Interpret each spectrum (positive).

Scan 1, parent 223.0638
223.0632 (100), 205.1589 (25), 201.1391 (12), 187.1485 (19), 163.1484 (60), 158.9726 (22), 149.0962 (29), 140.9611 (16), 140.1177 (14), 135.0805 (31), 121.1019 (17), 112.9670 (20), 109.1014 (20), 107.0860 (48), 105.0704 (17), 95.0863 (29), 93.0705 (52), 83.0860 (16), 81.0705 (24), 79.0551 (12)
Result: Small ions: 107.0860 C8H11+, 105.0704 C8H9+, 95.0863 C7H11+, 93.0705 C7H9+, 83.0860 C6H11+, 81.0705 C6H9+, 79.0551 C6H7+. Formula: undetermined. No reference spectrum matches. Retention 10.3 min.

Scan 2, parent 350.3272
333.3003 (10, C19H41O4+ (loss of NH3)), 310.2488 (3), 305.7236 (3), 304.2621 (15), 234.0614 (2), 200.1822 (3), 151.0968 (100, C6H15O4+), 148.0907 (3), 138.8758 (2), 133.0863 (21), 127.1487 (3), 107.0711 (4), 99.1176 (3), 89.0604 (89), 85.1020 (20, C6H13+)
Result: [M+NH4]+ of C19H40O4; a weak lead is 2-[2-(2-tridecoxyethoxy)ethoxy]ethanol, CCCCCCCCCCCCCOCCOCCOCCO or something close to it. Class: Organooxygen compounds. Estimated probability 0.57. Retention 10.3 min.
Candidates for C19H40O4 [M+NH4]+, with the chance of each: 2-[2-(2-tridecoxyethoxy)ethoxy]ethanol, CCCCCCCCCCCCCOCCOCCOCCO, p=0.57; other, p=0.43

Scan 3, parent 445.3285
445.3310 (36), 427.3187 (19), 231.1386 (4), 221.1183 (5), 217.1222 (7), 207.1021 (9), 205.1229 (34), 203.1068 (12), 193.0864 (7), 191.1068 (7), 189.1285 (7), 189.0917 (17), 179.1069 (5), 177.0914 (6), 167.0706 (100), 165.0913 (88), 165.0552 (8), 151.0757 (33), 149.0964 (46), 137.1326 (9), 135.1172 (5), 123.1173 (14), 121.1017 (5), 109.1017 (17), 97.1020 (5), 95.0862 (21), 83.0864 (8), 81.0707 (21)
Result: Neutral losses: H2O to 427.3187. Tentative formulas, best first: C23H45N2O6+ 0.86. If right, neutral C23H44N2O6, [M+H]+. If C23H45N2O6+: main product ions: 427.3187 C23H43N2O5+, 231.1386 C15H19O2+, 221.1183 C13H17O3+, 217.1222 C14H17O2+, 207.1021 C12H15O3+, 205.1229 C13H17O2+, 203.1068 C13H15O2+, 193.0864 C11H13O3+, 191.1068 C12H15O2+, 189.1285 C13H17O+, 189.0917 C12H13O2+, 179.1069 C11H15O2+, 177.0914 C11H13O2+, 167.0706 C9H11O3+, 165.0913 C10H13O2+, 165.0552 C9H9O3+, 151.0757 C9H11O2+, 149.0964 C10H13O+, 137.1326 C10H17+, 135.1172 C10H15+, 123.1173 C9H15+, 121.1017 C9H13+, 109.1017 C8H13+, 97.1020 C7H13+, 95.0862 C7H11+, 83.0864 C6H11+, 81.0707 C6H9+. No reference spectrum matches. Retention 10.1 min.

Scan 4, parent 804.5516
804.5516 (33, C44H80NNaO8P+ precursor), 745.4791 (37, C41H71NaO8P+ (loss of C3H9N)), 621.4856 (68), 599.5031 (11), 502.3329 (1), 465.2375 (5, C23H39NaO6P+), 175.1483 (1), 164.9930 (1), 163.1482 (1), 147.1169 (2), 146.9820 (100, C2H5NaO4P+), 137.1322 (1), 135.1166 (2), 133.1014 (2), 123.1172 (2), 121.1016 (2), 119.0857 (2), 109.1018 (5, C8H13+), 107.0861 (3), 105.0705 (2), 97.1015 (1), 95.0861 (11, C7H11+), 93.0704 (4, C7H9+), 91.0546 (3), 86.0971 (45, C5H12N+), 83.0861 (2), 81.0706 (13, C6H9+), 79.0549 (4)
Result: Tentatively the lipid PC 36:4 (C44H80NO8P, [M+Na]+). Estimated probability 0.60. Retention 10.5 min.

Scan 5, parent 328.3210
328.3212 (100, C20H42NO2+ precursor), 311.2946 (77, C20H39O2+ (loss of NH3)), 310.3105 (25, C20H40NO+ (loss of H2O)), 267.2684 (2), 137.1323 (1), 125.1326 (1), 123.1171 (4, C9H15+), 111.1173 (3), 109.1016 (9, C8H13+), 97.1018 (7, C7H13+), 95.0861 (16, C7H11+), 90.9768 (1), 85.1019 (13, C6H13+), 83.0863 (6, C6H11+), 81.0705 (10, C6H9+)
Result: [M+H]+ of C20H41NO2; probably NAE 18:0, CCCCCCCCCCCCCCCCCC(=O)NCCO or a near isomer. Class: Organonitrogen compounds. Estimated probability 0.82. Retention 10.6 min.
Candidates for C20H41NO2 [M+H]+, with the chance of each: NAE 18:0, CCCCCCCCCCCCCCCCCC(=O)NCCO, p=0.82; other, p=0.18

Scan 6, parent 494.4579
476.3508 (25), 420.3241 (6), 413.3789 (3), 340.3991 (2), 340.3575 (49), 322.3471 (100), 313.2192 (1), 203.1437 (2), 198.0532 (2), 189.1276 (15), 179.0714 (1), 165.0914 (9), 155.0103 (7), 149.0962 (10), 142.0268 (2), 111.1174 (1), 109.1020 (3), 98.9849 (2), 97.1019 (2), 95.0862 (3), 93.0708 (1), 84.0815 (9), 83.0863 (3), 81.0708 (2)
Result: Tentative formulas, best first: C31H60NO3+ 0.86. If C31H60NO3+: assigned ions: 340.3575 C22H46NO+, 322.3471 C22H44N+, 189.1276 C13H17O+, 165.0914 C10H13O2+, 149.0962 C10H13O+, 84.0815 C5H10N+. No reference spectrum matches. Retention 10.4 min.

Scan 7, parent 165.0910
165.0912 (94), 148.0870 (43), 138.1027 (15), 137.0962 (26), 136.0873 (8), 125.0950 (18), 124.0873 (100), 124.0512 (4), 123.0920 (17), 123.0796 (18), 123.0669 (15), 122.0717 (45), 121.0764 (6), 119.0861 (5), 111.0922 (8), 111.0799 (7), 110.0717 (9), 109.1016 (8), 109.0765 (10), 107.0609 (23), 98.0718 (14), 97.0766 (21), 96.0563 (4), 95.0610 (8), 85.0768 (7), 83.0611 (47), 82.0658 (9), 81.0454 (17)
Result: Best ion formula, uncertain: C10H13O2+. A better scan would help confirm this. Retention 10.7 min.

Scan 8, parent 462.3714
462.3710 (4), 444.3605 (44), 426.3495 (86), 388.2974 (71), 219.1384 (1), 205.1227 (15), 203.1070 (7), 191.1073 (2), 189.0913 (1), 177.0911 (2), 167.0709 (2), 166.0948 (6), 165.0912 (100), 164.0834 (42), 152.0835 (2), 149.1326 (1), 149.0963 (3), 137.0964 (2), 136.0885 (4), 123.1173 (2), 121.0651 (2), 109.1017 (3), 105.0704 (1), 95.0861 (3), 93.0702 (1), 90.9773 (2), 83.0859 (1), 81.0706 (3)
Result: Neutral losses: H2O to 444.3605, 2 H2O to 426.3495. Tentative formulas, best first: C25H53NO4P+ 0.89. If right, neutral C25H52NO4P, [M+H]+. If C25H53NO4P+: fragment formulas: 444.3605 C25H51NO3P+, 388.2974 C21H43NO3P+. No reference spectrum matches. Retention 10.5 min.

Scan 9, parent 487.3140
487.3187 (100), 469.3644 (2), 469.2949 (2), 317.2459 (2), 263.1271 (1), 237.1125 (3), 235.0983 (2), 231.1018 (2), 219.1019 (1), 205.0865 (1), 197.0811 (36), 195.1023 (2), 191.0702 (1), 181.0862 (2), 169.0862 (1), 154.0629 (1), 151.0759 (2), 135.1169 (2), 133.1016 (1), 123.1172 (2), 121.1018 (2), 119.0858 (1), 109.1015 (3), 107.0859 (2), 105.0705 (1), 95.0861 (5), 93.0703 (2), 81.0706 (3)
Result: Small ions: 135.1169 C10H15+, 123.1172 C9H15+, 121.1018 C9H13+, 109.1015 C8H13+, 95.0861 C7H11+, 93.0703 C7H9+, 81.0706 C6H9+. Formula: undetermined. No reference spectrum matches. Retention 10.4 min.

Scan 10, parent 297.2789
265.2528 (65, C18H33O+ (loss of CH4O)), 247.2422 (100, C18H31+ (loss of CH6O2)), 191.1795 (15), 177.1642 (20), 165.1643 (10, C12H21+), 163.1482 (31, C12H19+), 153.1276 (13, C10H17O+), 151.1481 (11, C11H19+), 149.1327 (57, C11H17+), 139.1119 (16, C9H15O+), 137.1326 (12, C10H17+), 135.1171 (78, C10H15+), 125.1327 (10, C9H17+), 125.0965 (18, C8H13O+), 123.1172 (20, C9H15+), 121.1015 (74, C9H13+), 111.1173 (35, C8H15+), 111.0809 (22, C7H11O+), 109.1017 (47, C8H13+), 107.0860 (46, C8H11+), 97.1018 (71, C7H13+), 97.0654 (32, C6H9O+), 95.0861 (78, C7H11+), 93.0705 (39, C7H9+), 85.1018 (23, C6H13+), 83.0862 (64, C6H11+), 81.0706 (64, C6H9+), 79.0549 (16, C6H7+)
Result: Likely formula C19H36O2 ([M+H]+, ion C19H37O2+). Class: Fatty Acyls. Estimated probability 0.84. Retention 10.5 min.

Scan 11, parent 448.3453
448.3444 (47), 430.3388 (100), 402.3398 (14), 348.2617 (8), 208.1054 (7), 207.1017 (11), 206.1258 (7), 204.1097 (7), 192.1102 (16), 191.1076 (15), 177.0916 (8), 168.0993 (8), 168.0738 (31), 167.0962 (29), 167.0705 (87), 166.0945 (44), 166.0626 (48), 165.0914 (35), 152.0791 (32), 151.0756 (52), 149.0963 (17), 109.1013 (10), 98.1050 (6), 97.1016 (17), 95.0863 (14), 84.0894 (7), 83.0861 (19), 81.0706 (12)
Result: Neutral losses: CH2O2 to 402.3398. Small ions: 149.0963 C10H13O+, 109.1013 C8H13+, 97.1016 C7H13+, 95.0863 C7H11+, 83.0861 C6H11+, 81.0706 C6H9+. Formula: undetermined. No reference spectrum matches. Retention 10.6 min.

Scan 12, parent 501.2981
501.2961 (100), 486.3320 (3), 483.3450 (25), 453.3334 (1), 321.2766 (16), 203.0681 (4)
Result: Best ion formula, uncertain: C31H42NaO4+. This ion alone may not settle the call. Retention 10.5 min.

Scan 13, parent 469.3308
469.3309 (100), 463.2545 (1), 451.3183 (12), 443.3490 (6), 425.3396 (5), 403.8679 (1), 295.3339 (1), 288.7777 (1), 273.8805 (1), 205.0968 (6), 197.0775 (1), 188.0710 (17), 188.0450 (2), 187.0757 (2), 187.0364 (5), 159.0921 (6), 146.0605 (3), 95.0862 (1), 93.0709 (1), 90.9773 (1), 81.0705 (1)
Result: Small ions: 159.0921 C10H11N2+, 95.0862 C7H11+, 81.0705 C6H9+. Formula: undetermined. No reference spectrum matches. Retention 10.6 min.

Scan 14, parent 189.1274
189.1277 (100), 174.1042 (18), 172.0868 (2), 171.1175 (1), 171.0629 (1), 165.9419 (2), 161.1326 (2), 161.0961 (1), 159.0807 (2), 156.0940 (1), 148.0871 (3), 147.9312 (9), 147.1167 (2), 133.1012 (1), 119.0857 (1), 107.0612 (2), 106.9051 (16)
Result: Best ion formula, uncertain: C13H17O+. This spectrum alone may not be enough to confirm it. Retention 10.4 min.

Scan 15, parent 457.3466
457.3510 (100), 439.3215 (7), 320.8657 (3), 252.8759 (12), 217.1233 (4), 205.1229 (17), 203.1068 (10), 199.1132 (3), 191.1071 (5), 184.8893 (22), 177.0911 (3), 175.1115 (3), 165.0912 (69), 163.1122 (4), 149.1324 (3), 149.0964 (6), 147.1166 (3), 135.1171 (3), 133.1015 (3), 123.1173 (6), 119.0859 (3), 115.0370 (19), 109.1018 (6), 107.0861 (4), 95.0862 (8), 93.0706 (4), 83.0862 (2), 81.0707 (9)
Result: Small ions: 163.1122 C11H15O+, 149.0964 C10H13O+, 123.1173 C9H15+, 109.1018 C8H13+, 107.0861 C8H11+, 95.0862 C7H11+, 93.0706 C7H9+, 81.0707 C6H9+. Formula: undetermined. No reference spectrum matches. Retention 10.4 min.

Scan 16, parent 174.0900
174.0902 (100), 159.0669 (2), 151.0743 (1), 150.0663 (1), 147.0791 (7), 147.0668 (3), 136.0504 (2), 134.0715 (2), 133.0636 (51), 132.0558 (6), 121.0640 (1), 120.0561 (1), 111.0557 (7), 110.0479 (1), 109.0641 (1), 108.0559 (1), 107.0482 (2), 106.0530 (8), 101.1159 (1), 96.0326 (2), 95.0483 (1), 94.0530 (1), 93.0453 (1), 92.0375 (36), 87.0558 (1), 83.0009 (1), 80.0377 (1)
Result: Neutral losses: HCN to 147.0791. Small ions: 132.0558 C7H6N3+. Formula: undetermined. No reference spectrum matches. Retention 10.7 min.

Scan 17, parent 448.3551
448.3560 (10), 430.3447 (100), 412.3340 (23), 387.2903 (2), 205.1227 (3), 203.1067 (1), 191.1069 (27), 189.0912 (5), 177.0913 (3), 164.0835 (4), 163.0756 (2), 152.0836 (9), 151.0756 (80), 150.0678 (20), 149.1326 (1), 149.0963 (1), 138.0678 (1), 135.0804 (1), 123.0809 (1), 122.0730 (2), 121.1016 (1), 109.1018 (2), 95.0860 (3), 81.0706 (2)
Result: Neutral losses: H2O to 430.3447, 2 H2O to 412.3340. Tentative formulas, best first: C26H46N3O3+ 0.70. If right, neutral C26H45N3O3, [M+H]+. If C26H46N3O3+: assigned ions: 430.3447 C26H44N3O2+, 412.3340 C26H42N3O+, 191.1069 C12H15O2+, 189.0912 C12H13O2+, 151.0756 C9H11O2+. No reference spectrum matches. Retention 10.3 min.

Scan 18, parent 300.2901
300.2903 (100, C18H38NO2+ precursor), 283.2635 (78, C18H35O2+ (loss of NH3)), 282.2796 (25, C18H36NO+ (loss of H2O)), 239.2371 (5, C16H31O+ (loss of C2H7NO)), 221.2269 (1), 137.1326 (2), 133.0861 (1), 123.1172 (5, C9H15+), 121.1010 (1), 111.1174 (1), 109.1018 (10, C8H13+), 99.1176 (1), 97.1018 (5, C7H13+), 95.0862 (22, C7H11+), 85.1019 (16, C6H13+), 85.0656 (1), 83.0863 (9, C6H11+), 81.0707 (13, C6H9+)
Result: [M+H]+ of C18H37NO2; probably Palmitoylethanolamide, CCCCCCCCCCCCCCCC(=O)NCCO or a near isomer. Class: Organonitrogen compounds. Estimated probability 0.76. Retention 10.2 min.
Candidates for C18H37NO2 [M+H]+, with the chance of each: Palmitoylethanolamide, CCCCCCCCCCCCCCCC(=O)NCCO, p=0.76; 2-aminoethyl hexadecanoate, CCCCCCCCCCCCCCCC(=O)OCCN, p=0.04; other, p=0.20

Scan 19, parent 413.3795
413.3797 (8, C29H49O+ precursor), 217.1588 (1), 205.1226 (1), 203.1432 (8, C14H19O+), 189.1275 (100, C13H17O+), 175.1118 (13, C12H15O+), 174.1040 (4), 165.0912 (2), 163.1118 (1), 151.0755 (2), 149.0962 (92, C10H13O+), 121.1015 (2), 111.1172 (1), 97.1017 (1), 93.0705 (1), 83.0862 (1)
Result: [M+H-H2O]+ of C29H50O2; a weak lead is alpha-Tocopherol, Cc1c(C)c2c(c(C)c1O)CCC(C)(CCCC(C)CCCC(C)CCCC(C)C)O2 or something close to it. Class: Prenol lipids. Estimated probability 0.62. Retention 10.4 min.
Candidates, with the chance of each: alpha-Tocopherol, Cc1c(C)c2c(c(C)c1O)CCC(C)(CCCC(C)CCCC(C)CCCC(C)C)O2 as [M+H-H2O]+, p=0.62; 2,5,7,8-tetramethyl-2-(4,8,12-trimethyltridecyl)chromene, Cc1cc(C)c2c(c1C)OC(C)(CCCC(C)CCCC(C)CCCC(C)C)C=C2 as [M+H]+ (in silico), p=0.04; 2-hexadecyl-2,5,7,8-tetramethyl-3,4-dihydrochromen-6-ol, CCCCCCCCCCCCCCCCC1(C)CCc2c(C)c(O)c(C)c(C)c2O1 as [M+H-H2O]+, p=0.03; Cc1cc(C)c2c(c1C)OC(C)(CCCC(C)CCCC(C)CCCC(C)C)C(O)C2 as [M+H-H2O]+, p=0.03; Cc1c(C)c2c(c(C)c1O)CC(C)(CCCC(C)CCCC(C)CCCC(C)C)OC2 as [M+H-H2O]+, p=0.03; other, p=0.25

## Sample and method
Organism: Mus musculus
Instrument: Q Exactive
Sample: material: feces; method: C18 reverse phase, positive ESI, Q Exactive; extract: methanol-water (4:1); health: healthy
Study: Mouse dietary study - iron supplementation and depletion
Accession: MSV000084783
